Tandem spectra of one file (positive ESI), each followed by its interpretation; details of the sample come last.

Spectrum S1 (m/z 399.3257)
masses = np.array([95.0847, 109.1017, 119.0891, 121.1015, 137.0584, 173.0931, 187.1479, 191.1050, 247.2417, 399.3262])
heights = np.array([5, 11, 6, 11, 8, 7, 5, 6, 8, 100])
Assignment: Ion formula C27H43O2+; adduct and structure open. Eluted at 434 s.

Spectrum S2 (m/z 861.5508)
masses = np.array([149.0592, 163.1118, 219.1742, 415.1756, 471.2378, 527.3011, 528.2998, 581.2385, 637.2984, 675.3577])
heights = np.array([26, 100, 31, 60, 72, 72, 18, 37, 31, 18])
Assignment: Fragments with one fitting formula: 163.1118 C11H15O+. Eluted at 457 s.

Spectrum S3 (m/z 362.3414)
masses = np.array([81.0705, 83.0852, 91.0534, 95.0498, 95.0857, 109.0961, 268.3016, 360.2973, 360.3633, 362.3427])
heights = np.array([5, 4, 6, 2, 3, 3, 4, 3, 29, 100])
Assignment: Ion formula probably C24H44NO+. Eluted at 435 s.

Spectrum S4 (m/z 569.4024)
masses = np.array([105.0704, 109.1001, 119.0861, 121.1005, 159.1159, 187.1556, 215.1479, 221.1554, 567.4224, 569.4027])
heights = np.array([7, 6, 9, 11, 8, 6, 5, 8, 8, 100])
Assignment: Ion formula C30H58NaO8+; adduct and structure open. Another ion of the same compound would help confirm this. Eluted at 429 s.

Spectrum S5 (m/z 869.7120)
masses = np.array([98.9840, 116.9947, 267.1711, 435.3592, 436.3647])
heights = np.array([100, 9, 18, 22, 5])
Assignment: Tentatively Tris(2-ethylhexyl)phosphate, CCCCC(CC)COP(=O)(OCC(CC)CCCC)OCC(CC)CCCC (C24H51O4P, [2M+H]+). Another ion of the same compound would help confirm this. (p = 0.55). Eluted at 459 s.
Peak formulas, by exact mass: 98.9840: H4O4P+; 267.1711: C12H28O4P+; 435.3592: C24H52O4P+

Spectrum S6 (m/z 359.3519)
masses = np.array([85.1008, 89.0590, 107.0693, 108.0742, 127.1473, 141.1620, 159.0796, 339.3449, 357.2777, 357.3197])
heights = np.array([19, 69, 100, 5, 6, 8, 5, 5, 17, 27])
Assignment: Ion formula probably C22H47O3+. A better scan would help confirm this. (p = 0.76). Eluted at 450 s.
Peak formulas, by exact mass: 85.1008: C6H13+; 107.0693: C4H11O3+; 127.1473: C9H19+
Structure candidates for C22H46O3 [M+H]+, most likely first: 2-(2-octadecoxyethoxy)ethanol, CCCCCCCCCCCCCCCCCCOCCOCCO 11%; 2-methoxy-3-octadecoxypropan-1-ol, CCCCCCCCCCCCCCCCCCOCC(CO)OC 10%; 2-[2-(16-methylheptadecoxy)ethoxy]ethanol, CC(C)CCCCCCCCCCCCCCCOCCOCCO 6%; 1-methoxy-3-octadecoxypropan-2-ol, CCCCCCCCCCCCCCCCCCOCC(O)COC 6%; something else 67%

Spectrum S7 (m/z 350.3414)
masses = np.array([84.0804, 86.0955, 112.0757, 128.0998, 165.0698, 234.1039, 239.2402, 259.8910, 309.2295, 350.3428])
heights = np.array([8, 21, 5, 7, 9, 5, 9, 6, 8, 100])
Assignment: Ion formula probably C23H44NO+. Eluted at 450 s.

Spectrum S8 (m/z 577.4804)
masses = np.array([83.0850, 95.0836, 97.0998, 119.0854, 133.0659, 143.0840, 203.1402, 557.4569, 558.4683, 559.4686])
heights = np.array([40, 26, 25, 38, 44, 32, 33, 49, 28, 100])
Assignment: Ion formula probably C36H65O5+. A better scan would help confirm this. Eluted at 448 s.

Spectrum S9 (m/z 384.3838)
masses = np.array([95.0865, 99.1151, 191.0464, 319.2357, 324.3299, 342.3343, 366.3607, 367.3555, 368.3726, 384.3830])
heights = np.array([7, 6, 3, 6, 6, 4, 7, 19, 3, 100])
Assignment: Ion formula C24H50NO2+; adduct and structure open. Eluted at 456 s.

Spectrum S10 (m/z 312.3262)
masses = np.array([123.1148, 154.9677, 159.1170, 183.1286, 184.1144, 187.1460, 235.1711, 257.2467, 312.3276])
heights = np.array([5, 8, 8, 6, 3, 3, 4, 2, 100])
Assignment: Ion formula probably C20H42NO+. A better scan would help confirm this. Eluted at 448 s.

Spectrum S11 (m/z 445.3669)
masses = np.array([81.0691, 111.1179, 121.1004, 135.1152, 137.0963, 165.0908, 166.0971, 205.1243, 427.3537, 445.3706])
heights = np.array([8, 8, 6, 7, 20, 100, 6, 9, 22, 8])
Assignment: C29H49O3+; most likely C29H48O3 as [M+H]+. No structure assigned. Class: Prenol lipids. (p = 0.79). Eluted at 428 s.
Peak formulas, by exact mass: 81.0691: C6H9+; 121.1004: C9H13+; 137.0963: C9H13O+; 165.0908: C10H13O2+; 445.3706: precursor

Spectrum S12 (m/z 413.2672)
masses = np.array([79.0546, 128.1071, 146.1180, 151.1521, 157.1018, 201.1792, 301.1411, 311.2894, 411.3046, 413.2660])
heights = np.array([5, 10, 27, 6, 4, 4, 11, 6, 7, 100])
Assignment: Ion formula probably C24H38NaO4+. A better scan would help confirm this. Eluted at 441 s.

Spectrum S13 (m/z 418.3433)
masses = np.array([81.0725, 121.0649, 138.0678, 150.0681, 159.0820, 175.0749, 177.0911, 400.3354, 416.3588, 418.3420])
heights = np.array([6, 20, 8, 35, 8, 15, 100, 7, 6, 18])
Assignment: Fragments with one fitting formula: 121.0649 C8H9O+. Eluted at 439 s.

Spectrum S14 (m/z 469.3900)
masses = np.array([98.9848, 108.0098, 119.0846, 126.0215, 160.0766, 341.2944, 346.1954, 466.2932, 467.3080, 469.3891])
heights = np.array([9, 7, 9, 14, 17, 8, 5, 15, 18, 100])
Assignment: Not annotated. Eluted at 433 s.

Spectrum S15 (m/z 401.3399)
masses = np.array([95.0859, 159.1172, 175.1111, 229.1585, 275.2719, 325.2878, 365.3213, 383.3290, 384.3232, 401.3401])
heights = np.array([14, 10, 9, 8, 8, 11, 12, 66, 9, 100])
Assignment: Ion formula probably C27H45O2+. Eluted at 417 s.

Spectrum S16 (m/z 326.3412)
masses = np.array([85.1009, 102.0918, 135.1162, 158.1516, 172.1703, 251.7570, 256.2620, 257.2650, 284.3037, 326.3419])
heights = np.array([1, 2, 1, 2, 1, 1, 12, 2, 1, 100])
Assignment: Ion formula C21H44NO+; adduct and structure open. A better scan would help confirm this. Eluted at 428 s.

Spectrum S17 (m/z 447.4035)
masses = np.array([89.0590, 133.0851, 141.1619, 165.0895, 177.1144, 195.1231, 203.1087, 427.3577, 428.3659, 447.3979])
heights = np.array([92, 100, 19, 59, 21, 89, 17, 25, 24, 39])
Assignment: Ion formula probably C26H55O5+. (p = 0.56). Eluted at 431 s.
Peak formulas, by exact mass: 195.1231: C8H19O5+
Structure candidates for C26H54O5 [M+H]+, most likely first: 2-[2-[2-(2-octadecoxyethoxy)ethoxy]ethoxy]ethanol, CCCCCCCCCCCCCCCCCCOCCOCCOCCOCCO 38%; something else 62%

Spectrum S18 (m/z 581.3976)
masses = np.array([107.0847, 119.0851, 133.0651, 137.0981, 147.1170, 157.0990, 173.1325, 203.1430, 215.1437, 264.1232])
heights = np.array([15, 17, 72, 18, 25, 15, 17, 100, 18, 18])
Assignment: Ion formula probably C40H53O3+. (p = 0.80). Eluted at 449 s.
Peak formulas, by exact mass: 107.0847: C8H11+; 119.0851: C9H11+; 133.0651: C9H9O+; 147.1170: C11H15+; 173.1325: C13H17+; 203.1430: C14H19O+; 215.1437: C15H19O+
Structure candidates for C40H52O3 [M+H]+, most likely first: Phoenicoxanthin, CC(C=CC=C(C)C=CC1=C(C)C(=O)CCC1(C)C)=CC=CC=C(C)C=CC=C(C)C=CC1=C(C)C(=O)C(O)CC1(C)C 14%; 2-hydroxycanthaxanthin, CC(C=CC=C(C)C=CC1=C(C)C(=O)CCC1(C)C)=CC=CC=C(C)C=CC=C(C)C=CC1=C(C)C(=O)CC(O)C1(C)C 3%; CC(C=CC=C(C)C=CC1=C(C)C(=O)CCC1(C)C)=CC=CC=C(C)C=CC=C(C)C=CC12OC1(C)C(=O)CCC2(C)C 3%; something else 80%

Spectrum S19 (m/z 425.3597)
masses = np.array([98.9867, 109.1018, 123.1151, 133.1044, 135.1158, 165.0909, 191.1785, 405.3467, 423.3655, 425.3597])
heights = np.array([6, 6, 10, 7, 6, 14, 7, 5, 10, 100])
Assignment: Fragments with one fitting formula: 109.1018 C8H13+. Eluted at 442 s.

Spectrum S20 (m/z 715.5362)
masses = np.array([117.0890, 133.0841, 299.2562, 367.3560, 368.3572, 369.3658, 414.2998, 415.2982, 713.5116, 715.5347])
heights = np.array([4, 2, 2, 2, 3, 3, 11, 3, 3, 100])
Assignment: Ion formula probably C37H77N2NaO7P+. Another ion of the same compound would help confirm this. Eluted at 459 s.

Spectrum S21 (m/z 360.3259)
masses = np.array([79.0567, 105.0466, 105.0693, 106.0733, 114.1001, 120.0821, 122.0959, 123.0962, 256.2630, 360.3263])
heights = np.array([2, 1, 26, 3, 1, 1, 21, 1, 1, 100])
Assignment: C24H42NO+; most likely C24H41NO as [M+H]+. No structure assigned. A better scan would help confirm this. (p = 0.76). Eluted at 421 s.
Peak formulas, by exact mass: 105.0693: C8H9+; 122.0959: C8H12N+; 256.2630: C16H34NO+; 360.3263: precursor

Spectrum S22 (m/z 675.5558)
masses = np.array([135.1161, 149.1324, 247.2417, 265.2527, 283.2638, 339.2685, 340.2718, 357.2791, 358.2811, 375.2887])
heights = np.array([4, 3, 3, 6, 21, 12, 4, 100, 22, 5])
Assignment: C42H75O6+; most likely C42H74O6 as [M+H]+. No structure assigned. Class: Steroids and steroid derivatives. (p = 0.89). Eluted at 461 s.
Peak formulas, by exact mass: 265.2527: C18H33O+; 283.2638: C18H35O2+; 339.2685: C24H35O+; 357.2791: C24H37O2+; 375.2887: C24H39O3+
Structure candidates for C42H74O6 [M+H]+, most likely first: CCCCCCC(O)CCCCCCCCCCC(=O)OC1CCC2(C)C(CCC3C2CC(O)C2(C)C(C(C)CCC(=O)O)CCC32)C1 (in silico) 8%; CCCCCCC(O)CCCCCCCCCCC(=O)OC1CCC2(C)C(C1)CC(O)C1C2CCC2(C)C(C(C)CCC(=O)O)CCC12 (in silico) 6%; something else 86%

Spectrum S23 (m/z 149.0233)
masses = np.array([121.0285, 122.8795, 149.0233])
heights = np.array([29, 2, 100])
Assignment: Ion formula C8H5O3+; adduct and structure open. A better scan would help confirm this. (p = 0.98). Eluted at 441 s.
Peak formulas, by exact mass: 121.0285: C7H5O2+; 149.0233: precursor

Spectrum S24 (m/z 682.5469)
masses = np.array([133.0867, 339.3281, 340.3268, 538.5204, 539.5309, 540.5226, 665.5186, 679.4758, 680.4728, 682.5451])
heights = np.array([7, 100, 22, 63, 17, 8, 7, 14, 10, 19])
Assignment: Ion formula C36H76NO10+; adduct and structure open. A better scan would help confirm this. Eluted at 421 s.

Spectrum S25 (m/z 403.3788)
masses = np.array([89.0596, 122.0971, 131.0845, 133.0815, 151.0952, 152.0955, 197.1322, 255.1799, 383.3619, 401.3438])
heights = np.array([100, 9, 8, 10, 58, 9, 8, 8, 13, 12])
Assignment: C24H51O4+; most likely C24H50O4 as [M+H]+. No structure assigned. (p = 0.80). Eluted at 441 s.
Structure candidates for C24H50O4 [M+H]+, most likely first: 2-[2-(2-octadecoxyethoxy)ethoxy]ethanol, CCCCCCCCCCCCCCCCCCOCCOCCOCCO 39%; something else 61%

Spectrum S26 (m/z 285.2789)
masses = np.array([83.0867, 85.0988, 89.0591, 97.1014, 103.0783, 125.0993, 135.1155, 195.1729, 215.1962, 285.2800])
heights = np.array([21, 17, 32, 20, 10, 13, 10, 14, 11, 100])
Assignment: Ion formula C18H37O2+; adduct and structure open. Eluted at 437 s.

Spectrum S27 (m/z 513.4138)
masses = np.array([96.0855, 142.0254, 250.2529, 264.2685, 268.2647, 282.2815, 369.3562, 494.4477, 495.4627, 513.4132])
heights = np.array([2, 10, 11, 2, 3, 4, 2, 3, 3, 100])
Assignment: Ion formula probably C28H58NaO6+. Another ion of the same compound would help confirm this. Eluted at 424 s.

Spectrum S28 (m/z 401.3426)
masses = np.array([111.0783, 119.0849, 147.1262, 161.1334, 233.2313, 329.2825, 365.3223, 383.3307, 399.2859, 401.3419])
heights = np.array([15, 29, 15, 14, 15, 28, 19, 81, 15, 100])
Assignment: Ion formula probably C27H45O2+. Eluted at 445 s.

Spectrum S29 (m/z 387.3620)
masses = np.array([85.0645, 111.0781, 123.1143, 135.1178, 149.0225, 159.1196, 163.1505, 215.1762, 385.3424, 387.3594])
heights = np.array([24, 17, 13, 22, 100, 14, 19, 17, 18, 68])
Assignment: Fragments with one fitting formula: 85.0645 C5H9O+. Eluted at 438 s.

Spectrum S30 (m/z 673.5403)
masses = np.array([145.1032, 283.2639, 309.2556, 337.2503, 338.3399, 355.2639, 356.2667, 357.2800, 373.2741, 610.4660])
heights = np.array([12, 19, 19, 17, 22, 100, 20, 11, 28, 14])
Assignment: C42H73O6+; most likely C42H72O6 as [M+H]+. No structure assigned. A better scan would help confirm this. (p = 0.91). Eluted at 443 s.
Peak formulas, by exact mass: 283.2639: C18H35O2+; 355.2639: C24H35O2+; 357.2800: C24H37O2+; 373.2741: C24H37O3+
Structure candidates for C42H72O6 [M+H]+, most likely first: CCCCCCC(O)CCCCCCCCCCC(=O)OC1CCC2(C)C(CCC3C2CC(=O)C2(C)C(C(C)CCC(=O)O)CCC32)C1 (in silico) 5%; CCCCCCCCC=CCCCCCCCC(=O)OC1CCC2(C)C(C1)CC(O)C1C2CC(O)C2(C)C(C(C)CCC(=O)O)CCC12 3%; CCCCCCC(O)CCCCCCCCCCC(=O)OC1CCC2(C)C(C1)C(=O)CC1C2CCC2(C)C(C(C)CCC(=O)O)CCC12 (in silico) 3%; something else 89%

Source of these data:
Organism: Homo sapiens
Instrument: maXis
Extract: 90% ethanol
Material: feces (swab extract)
Study: AMG 500 09202016
